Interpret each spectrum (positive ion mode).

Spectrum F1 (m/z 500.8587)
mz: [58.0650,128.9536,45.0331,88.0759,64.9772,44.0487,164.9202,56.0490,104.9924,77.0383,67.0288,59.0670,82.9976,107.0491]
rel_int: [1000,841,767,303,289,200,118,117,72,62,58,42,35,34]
Low-mass fragments fit 88.0759 C4H10NO+, 77.0383 C6H5+, 67.0288 C3H3N2+, 58.0650 C3H8N+, 45.0331 C2H5O+. RT = 1.9 min

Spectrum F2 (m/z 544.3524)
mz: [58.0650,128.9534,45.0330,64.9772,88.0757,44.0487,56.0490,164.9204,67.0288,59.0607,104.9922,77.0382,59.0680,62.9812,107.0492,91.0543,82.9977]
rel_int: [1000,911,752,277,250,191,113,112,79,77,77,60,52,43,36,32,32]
Low-mass fragments fit 88.0757 C4H10NO+, 77.0382 C6H5+, 67.0288 C3H3N2+, 59.0607 C2H7N2+, 58.0650 C3H8N+. RT = 1.9 min

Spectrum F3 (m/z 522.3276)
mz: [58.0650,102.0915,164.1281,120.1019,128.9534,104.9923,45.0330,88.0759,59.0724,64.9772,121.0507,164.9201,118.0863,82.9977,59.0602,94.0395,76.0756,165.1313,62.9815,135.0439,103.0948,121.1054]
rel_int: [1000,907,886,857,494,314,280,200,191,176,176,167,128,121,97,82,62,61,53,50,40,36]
Candidate ion formulas, none certain: C25H48NO10+ (54% of fragment height). Low-mass fragments fit 164.1281 C7H18NO3+, 120.1019 C5H14NO2+, 118.0863 C5H12NO2+, 102.0915 C5H12NO+, 88.0759 C4H10NO+, 76.0756 C3H10NO+, 59.0602 C2H7N2+, 58.0650 C3H8N+. RT = 2.0 min

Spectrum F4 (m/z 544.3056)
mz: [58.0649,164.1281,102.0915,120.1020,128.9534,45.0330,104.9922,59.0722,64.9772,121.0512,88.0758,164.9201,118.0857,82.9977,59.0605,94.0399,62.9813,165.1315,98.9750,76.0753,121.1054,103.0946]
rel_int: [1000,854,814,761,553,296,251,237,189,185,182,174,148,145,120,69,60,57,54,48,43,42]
Low-mass fragments fit 164.1281 C7H18NO3+, 120.1020 C5H14NO2+, 102.0915 C5H12NO+, 94.0399 C4H4N3+, 88.0758 C4H10NO+, 59.0605 C2H7N2+, 58.0649 C3H8N+. RT = 2.0 min

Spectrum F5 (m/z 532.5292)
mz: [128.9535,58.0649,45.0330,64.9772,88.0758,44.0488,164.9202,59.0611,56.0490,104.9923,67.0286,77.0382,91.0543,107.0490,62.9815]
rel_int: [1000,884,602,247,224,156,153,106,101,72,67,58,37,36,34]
Low-mass fragments fit 88.0758 C4H10NO+, 77.0382 C6H5+, 58.0649 C3H8N+. RT = 2.0 min

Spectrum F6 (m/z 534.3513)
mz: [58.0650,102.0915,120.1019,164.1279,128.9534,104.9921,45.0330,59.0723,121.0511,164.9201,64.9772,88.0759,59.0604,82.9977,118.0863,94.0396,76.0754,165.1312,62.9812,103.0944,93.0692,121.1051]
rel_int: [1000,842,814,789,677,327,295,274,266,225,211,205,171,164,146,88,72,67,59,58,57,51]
Low-mass fragments fit 164.1279 C7H18NO3+, 120.1019 C5H14NO2+, 118.0863 C5H12NO2+, 102.0915 C5H12NO+, 94.0396 C4H4N3+, 88.0759 C4H10NO+, 76.0754 C3H10NO+, 59.0604 C2H7N2+, 58.0650 C3H8N+. RT = 2.0 min

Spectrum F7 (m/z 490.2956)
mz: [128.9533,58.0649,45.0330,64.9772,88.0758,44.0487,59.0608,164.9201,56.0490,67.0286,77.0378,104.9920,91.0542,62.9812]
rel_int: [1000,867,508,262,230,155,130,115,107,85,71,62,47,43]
Low-mass fragments fit 88.0758 C4H10NO+, 59.0608 C2H7N2+, 58.0649 C3H8N+. RT = 2.0 min

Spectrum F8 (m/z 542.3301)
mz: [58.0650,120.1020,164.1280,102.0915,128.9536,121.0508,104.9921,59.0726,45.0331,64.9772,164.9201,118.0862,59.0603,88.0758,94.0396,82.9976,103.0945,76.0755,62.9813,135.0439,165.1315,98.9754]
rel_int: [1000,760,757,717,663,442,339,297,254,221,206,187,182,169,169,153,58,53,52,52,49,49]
Low-mass fragments fit 164.1280 C7H18NO3+, 120.1020 C5H14NO2+, 118.0862 C5H12NO2+, 102.0915 C5H12NO+, 94.0396 C4H4N3+, 88.0758 C4H10NO+, 76.0755 C3H10NO+, 59.0603 C2H7N2+, 58.0650 C3H8N+, 45.0331 C2H5O+. RT = 2.0 min

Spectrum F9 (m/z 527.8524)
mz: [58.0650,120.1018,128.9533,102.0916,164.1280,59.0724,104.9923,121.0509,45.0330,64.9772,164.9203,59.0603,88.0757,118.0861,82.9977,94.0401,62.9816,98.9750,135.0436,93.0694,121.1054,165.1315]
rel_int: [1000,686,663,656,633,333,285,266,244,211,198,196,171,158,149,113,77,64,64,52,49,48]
Low-mass fragments fit 164.1280 C7H18NO3+, 120.1018 C5H14NO2+, 118.0861 C5H12NO2+, 102.0916 C5H12NO+, 94.0401 C4H4N3+, 88.0757 C4H10NO+, 59.0603 C2H7N2+, 58.0650 C3H8N+. RT = 2.0 min

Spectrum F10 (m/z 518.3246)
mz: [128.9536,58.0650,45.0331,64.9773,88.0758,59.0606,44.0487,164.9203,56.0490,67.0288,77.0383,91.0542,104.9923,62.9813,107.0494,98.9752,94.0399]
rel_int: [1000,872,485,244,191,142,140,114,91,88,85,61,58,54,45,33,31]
Low-mass fragments fit 91.0542 C7H7+, 88.0758 C4H10NO+, 77.0383 C6H5+, 67.0288 C3H3N2+, 59.0606 C2H7N2+, 58.0650 C3H8N+, 45.0331 C2H5O+. RT = 2.0 min

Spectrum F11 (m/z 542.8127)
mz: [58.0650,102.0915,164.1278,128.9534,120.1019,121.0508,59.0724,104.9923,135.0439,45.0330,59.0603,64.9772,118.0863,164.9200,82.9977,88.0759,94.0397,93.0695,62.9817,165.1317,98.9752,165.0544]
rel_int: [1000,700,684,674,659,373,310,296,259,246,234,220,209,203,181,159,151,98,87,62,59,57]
Low-mass fragments fit 164.1278 C7H18NO3+, 120.1019 C5H14NO2+, 118.0863 C5H12NO2+, 102.0915 C5H12NO+, 94.0397 C4H4N3+, 93.0695 C7H9+, 88.0759 C4H10NO+, 59.0603 C2H7N2+, 58.0650 C3H8N+. RT = 2.0 min

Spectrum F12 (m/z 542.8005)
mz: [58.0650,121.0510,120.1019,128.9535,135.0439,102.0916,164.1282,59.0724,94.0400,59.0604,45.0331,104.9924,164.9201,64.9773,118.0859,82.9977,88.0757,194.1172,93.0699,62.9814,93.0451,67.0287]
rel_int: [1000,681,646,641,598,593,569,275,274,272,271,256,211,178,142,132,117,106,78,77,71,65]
Low-mass fragments fit 164.1282 C7H18NO3+, 120.1019 C5H14NO2+, 118.0859 C5H12NO2+, 102.0916 C5H12NO+, 94.0400 C4H4N3+, 93.0699 C7H9+, 93.0451 C5H5N2+, 88.0757 C4H10NO+, 67.0287 C3H3N2+, 59.0604 C2H7N2+, 58.0650 C3H8N+, 45.0331 C2H5O+. RT = 2.0 min

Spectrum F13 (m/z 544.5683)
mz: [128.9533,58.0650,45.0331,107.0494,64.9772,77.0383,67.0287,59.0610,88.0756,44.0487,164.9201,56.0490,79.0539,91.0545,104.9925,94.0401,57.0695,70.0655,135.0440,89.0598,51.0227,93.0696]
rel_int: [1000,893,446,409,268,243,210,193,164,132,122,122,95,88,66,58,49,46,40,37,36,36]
Low-mass fragments fit 107.0494 C7H7O+, 94.0401 C4H4N3+, 91.0545 C7H7+, 88.0756 C4H10NO+, 79.0539 C6H7+, 77.0383 C6H5+, 67.0287 C3H3N2+, 58.0650 C3H8N+, 45.0331 C2H5O+. RT = 2.0 min

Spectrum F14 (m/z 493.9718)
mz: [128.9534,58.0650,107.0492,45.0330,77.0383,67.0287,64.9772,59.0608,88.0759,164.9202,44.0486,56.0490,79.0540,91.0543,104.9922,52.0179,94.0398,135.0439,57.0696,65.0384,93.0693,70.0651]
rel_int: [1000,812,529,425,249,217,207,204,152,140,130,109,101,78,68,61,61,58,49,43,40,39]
Low-mass fragments fit 107.0492 C7H7O+, 94.0398 C4H4N3+, 91.0543 C7H7+, 88.0759 C4H10NO+, 79.0540 C6H7+, 77.0383 C6H5+, 67.0287 C3H3N2+, 59.0608 C2H7N2+, 58.0650 C3H8N+, 52.0179 C3H2N+. RT = 2.1 min

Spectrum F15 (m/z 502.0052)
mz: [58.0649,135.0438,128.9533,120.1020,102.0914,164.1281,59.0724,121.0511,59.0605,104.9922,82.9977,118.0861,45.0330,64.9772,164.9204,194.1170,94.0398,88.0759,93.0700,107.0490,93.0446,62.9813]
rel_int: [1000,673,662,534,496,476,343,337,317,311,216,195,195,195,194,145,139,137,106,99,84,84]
Low-mass fragments fit 164.1281 C7H18NO3+, 120.1020 C5H14NO2+, 118.0861 C5H12NO2+, 107.0490 C7H7O+, 102.0914 C5H12NO+, 94.0398 C4H4N3+, 93.0700 C7H9+, 93.0446 C5H5N2+, 88.0759 C4H10NO+, 59.0605 C2H7N2+, 58.0649 C3H8N+. RT = 2.1 min

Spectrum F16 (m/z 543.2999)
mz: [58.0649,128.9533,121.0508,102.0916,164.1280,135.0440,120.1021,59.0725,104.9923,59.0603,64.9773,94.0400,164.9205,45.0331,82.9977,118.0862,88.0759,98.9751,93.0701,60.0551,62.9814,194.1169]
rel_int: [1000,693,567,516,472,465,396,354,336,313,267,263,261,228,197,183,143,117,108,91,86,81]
Low-mass fragments fit 164.1280 C7H18NO3+, 120.1021 C5H14NO2+, 118.0862 C5H12NO2+, 102.0916 C5H12NO+, 94.0400 C4H4N3+, 93.0701 C7H9+, 88.0759 C4H10NO+, 59.0603 C2H7N2+, 58.0649 C3H8N+, 45.0331 C2H5O+. RT = 2.1 min

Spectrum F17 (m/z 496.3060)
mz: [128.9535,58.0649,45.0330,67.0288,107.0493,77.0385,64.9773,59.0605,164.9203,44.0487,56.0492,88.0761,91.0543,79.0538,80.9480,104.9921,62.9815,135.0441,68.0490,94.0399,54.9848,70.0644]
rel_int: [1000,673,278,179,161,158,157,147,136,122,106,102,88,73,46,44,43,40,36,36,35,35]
Low-mass fragments fit 107.0493 C7H7O+, 91.0543 C7H7+, 88.0761 C4H10NO+, 77.0385 C6H5+, 67.0288 C3H3N2+, 59.0605 C2H7N2+, 58.0649 C3H8N+, 56.0492 C3H6N+. RT = 2.1 min

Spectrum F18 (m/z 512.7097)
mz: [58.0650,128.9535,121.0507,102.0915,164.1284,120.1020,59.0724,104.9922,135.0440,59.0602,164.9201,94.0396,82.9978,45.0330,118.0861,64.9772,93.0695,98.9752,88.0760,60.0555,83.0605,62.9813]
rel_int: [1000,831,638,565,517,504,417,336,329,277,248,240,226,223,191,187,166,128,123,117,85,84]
Low-mass fragments fit 164.1284 C7H18NO3+, 120.1020 C5H14NO2+, 118.0861 C5H12NO2+, 102.0915 C5H12NO+, 94.0396 C4H4N3+, 88.0760 C4H10NO+, 83.0605 C4H7N2+, 59.0602 C2H7N2+, 58.0650 C3H8N+. RT = 2.1 min

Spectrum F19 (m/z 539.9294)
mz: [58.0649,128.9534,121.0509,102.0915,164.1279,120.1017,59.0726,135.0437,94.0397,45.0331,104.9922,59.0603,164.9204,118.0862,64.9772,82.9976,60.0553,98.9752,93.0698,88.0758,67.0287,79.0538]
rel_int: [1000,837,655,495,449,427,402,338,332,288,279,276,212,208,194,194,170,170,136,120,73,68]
Low-mass fragments fit 164.1279 C7H18NO3+, 120.1017 C5H14NO2+, 118.0862 C5H12NO2+, 102.0915 C5H12NO+, 94.0397 C4H4N3+, 93.0698 C7H9+, 88.0758 C4H10NO+, 67.0287 C3H3N2+, 59.0603 C2H7N2+, 58.0649 C3H8N+, 45.0331 C2H5O+. RT = 2.1 min

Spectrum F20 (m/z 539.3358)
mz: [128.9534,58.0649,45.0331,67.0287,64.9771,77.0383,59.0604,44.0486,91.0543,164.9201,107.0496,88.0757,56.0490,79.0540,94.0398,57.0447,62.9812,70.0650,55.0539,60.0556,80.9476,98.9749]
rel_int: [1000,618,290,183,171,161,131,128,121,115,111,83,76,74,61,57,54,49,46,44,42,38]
Low-mass fragments fit 107.0496 C7H7O+, 94.0398 C4H4N3+, 91.0543 C7H7+, 88.0757 C4H10NO+, 79.0540 C6H7+, 77.0383 C6H5+, 67.0287 C3H3N2+, 59.0604 C2H7N2+, 58.0649 C3H8N+, 57.0447 C2H5N2+, 45.0331 C2H5O+. RT = 2.1 min

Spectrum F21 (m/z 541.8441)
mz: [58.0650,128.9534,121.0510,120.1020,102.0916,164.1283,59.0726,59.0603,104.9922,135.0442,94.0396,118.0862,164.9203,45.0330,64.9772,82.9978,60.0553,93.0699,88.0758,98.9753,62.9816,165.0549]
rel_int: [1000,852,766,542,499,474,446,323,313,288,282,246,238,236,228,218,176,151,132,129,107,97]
Low-mass fragments fit 164.1283 C7H18NO3+, 120.1020 C5H14NO2+, 118.0862 C5H12NO2+, 102.0916 C5H12NO+, 94.0396 C4H4N3+, 93.0699 C7H9+, 88.0758 C4H10NO+, 59.0603 C2H7N2+, 58.0650 C3H8N+. RT = 2.1 min

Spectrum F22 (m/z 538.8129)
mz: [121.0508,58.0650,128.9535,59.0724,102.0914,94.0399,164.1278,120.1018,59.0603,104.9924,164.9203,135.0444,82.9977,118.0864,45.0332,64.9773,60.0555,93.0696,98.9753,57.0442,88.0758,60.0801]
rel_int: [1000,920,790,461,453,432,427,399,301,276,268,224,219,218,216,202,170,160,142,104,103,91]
Low-mass fragments fit 164.1278 C7H18NO3+, 120.1018 C5H14NO2+, 118.0864 C5H12NO2+, 102.0914 C5H12NO+, 94.0399 C4H4N3+, 93.0696 C7H9+, 88.0758 C4H10NO+, 59.0603 C2H7N2+, 58.0650 C3H8N+, 45.0332 C2H5O+. RT = 2.1 min

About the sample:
Source given for the study: Water
Material: drinking water passive sampler extract
Method: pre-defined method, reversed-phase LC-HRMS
